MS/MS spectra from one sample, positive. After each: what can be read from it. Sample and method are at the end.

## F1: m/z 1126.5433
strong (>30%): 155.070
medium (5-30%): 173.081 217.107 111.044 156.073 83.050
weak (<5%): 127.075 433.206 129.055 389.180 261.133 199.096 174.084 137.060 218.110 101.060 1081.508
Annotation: By mass alone: 111.044 C6H7O2+, 83.050 C5H7O+. Elutes at 356 s.

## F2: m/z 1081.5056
strong (>30%): 155.070
medium (5-30%): 173.081 [C8H13O4+] 217.107 [C10H17O5+] 111.044 [C6H7O2+] 156.074 83.050 [C5H7O+] 127.075 [C7H11O2+]
weak (<5%): 129.055 [C6H9O3+] 433.206 [C20H33O10+] 389.180 [C18H29O9+] 199.096 113.060 261.133 218.110
Annotation: Best ion formula, uncertain: C50H81O25+. Elutes at 366 s.

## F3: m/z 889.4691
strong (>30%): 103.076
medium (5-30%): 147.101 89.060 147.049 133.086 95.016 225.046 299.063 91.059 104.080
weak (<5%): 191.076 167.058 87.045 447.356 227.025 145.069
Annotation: By mass alone: 103.076 C5H11O2+, 89.060 C4H9O2+. Elutes at 644 s.

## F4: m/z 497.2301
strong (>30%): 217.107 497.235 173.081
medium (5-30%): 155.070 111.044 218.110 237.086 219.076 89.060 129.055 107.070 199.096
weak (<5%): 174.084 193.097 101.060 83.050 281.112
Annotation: By mass alone: 107.070 C4H11O3+, 89.060 C4H9O2+. Elutes at 142 s.

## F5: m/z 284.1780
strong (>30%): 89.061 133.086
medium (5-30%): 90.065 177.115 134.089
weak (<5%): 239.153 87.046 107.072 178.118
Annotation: The ion is C12H27O7+. What was isolated is the M+1 isotope of that ion. Elutes at 96 s.

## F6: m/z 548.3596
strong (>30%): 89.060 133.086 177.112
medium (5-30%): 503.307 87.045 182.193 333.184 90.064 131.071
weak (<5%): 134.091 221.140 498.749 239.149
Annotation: By mass alone: 131.071 C6H11O3+, 89.060 C4H9O2+. Commonly read as 89.060 (polyethylene glycol unit), though other structures fit. Elutes at 150 s.

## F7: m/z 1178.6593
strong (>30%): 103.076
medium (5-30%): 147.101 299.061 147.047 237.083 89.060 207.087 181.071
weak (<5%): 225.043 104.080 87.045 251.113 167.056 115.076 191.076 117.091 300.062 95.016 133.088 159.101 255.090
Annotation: By mass alone: 103.076 C5H11O2+, 89.060 C4H9O2+. Elutes at 516 s.

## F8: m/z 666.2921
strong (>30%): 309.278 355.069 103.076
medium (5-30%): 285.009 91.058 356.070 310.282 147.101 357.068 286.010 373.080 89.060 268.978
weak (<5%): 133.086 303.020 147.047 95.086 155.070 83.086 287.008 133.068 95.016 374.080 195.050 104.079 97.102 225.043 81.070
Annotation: By mass alone: 103.076 C5H11O2+, 89.060 C4H9O2+. Elutes at 524 s.

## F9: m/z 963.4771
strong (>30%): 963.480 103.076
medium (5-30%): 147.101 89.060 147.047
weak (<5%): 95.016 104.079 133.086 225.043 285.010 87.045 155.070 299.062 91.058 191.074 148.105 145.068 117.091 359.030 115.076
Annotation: By mass alone: 103.076 C5H11O2+, 89.060 C4H9O2+. Elutes at 530 s.

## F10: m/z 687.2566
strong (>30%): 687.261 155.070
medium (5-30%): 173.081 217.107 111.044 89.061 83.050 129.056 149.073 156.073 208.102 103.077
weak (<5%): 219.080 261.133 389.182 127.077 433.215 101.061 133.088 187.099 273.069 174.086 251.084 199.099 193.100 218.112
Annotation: By mass alone: 111.044 C6H7O2+, 83.050 C5H7O+. Elutes at 317 s.

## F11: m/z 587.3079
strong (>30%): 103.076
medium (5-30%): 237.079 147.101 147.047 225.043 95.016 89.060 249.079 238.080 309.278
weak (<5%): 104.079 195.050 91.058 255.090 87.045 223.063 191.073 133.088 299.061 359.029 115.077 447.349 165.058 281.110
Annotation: By mass alone: 103.076 C5H11O2+, 89.060 C4H9O2+. Elutes at 515 s.

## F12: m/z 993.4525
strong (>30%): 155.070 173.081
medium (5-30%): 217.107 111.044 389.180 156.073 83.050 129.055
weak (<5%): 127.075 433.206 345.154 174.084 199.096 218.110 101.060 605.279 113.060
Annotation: By mass alone: 111.044 C6H7O2+, 83.050 C5H7O+. Elutes at 355 s.

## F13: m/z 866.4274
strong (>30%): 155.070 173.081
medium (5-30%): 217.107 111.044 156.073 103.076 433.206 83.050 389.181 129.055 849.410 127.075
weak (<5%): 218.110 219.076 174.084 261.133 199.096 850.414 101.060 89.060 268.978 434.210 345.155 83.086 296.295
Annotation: By mass alone: 111.044 C6H7O2+, 103.076 C5H11O2+, 83.050 C5H7O+. Elutes at 361 s.

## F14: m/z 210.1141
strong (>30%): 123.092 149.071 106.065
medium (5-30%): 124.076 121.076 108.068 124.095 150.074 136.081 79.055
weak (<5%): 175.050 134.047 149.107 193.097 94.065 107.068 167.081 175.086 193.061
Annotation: By mass alone: 106.065 C7H8N+, 79.055 C6H7+. Elutes at 154 s.

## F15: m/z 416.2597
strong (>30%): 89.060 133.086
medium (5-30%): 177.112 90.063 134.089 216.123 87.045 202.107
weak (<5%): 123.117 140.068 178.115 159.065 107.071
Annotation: By mass alone: 89.060 C4H9O2+, 87.045 C4H7O2+. Commonly read as 89.060 (polyethylene glycol unit), though other structures fit. Elutes at 134 s.

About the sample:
Species: Homo sapiens
Acquired on: Q Exactive
Preparation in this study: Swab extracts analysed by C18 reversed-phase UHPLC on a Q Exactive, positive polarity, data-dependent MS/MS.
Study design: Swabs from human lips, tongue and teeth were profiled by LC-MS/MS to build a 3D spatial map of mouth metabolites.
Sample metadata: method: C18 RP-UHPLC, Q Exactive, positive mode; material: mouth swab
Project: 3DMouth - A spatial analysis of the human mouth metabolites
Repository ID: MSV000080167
